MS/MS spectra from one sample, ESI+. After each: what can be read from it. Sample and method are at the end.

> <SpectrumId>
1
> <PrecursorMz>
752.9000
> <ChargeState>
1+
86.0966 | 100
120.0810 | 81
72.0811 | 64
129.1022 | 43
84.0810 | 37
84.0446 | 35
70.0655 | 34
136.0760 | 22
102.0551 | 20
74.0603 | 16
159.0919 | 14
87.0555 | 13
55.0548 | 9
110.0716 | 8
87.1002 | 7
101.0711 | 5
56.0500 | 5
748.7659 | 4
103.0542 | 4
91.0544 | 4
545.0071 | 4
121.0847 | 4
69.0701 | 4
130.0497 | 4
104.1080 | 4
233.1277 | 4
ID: Fragments with one fitting formula: 159.0919 C10H11N2+, 136.0760 C8H10NO+, 129.1022 C6H13N2O+, 120.0810 C8H10N+, 110.0716 C5H8N3+, 102.0551 C4H8NO2+, 101.0711 C4H9N2O+, 87.0555 C3H7N2O+, 86.0966 C5H12N+, 84.0810 C5H10N+, 84.0446 C4H6NO+, 74.0603 C3H8NO+, 72.0811 C4H10N+, 70.0655 C4H8N+, 55.0548 C4H7+. Possible markers: 136.0760 (tyrosine immonium), 120.0810 (phenylalanine immonium), 86.0966 (leucine or isoleucine immonium). RT 398 s.

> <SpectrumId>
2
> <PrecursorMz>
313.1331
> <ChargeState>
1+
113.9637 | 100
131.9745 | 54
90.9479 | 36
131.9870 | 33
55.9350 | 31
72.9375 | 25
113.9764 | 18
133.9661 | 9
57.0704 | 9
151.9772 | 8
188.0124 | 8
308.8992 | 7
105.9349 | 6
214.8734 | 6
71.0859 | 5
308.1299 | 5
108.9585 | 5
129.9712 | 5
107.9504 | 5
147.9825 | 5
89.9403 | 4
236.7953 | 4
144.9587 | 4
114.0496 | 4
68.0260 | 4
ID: Reads as iron adduct ion (FeC14H27NO3+). RT 403 s.

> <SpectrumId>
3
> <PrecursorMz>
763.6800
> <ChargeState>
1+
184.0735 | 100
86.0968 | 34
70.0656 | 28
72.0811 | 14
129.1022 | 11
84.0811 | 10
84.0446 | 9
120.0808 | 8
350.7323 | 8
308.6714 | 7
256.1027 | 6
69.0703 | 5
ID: Fragments with one fitting formula: 129.1022 C6H13N2O+, 120.0808 C8H10N+, 86.0968 C5H12N+, 84.0811 C5H10N+, 84.0446 C4H6NO+, 72.0811 C4H10N+, 70.0656 C4H8N+, 69.0703 C5H9+. Possible markers: 70.0656 (proline immonium). RT 408 s.

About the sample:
Source: Mus musculus
Acquired on: Q Exactive
Study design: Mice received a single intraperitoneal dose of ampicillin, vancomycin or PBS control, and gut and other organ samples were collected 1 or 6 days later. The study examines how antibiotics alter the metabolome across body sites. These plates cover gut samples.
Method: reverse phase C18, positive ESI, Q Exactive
Extract: methanol-water (1:1)
Material: jejunum
Title: ABX 3D Mouse Plates 1-16
Accession: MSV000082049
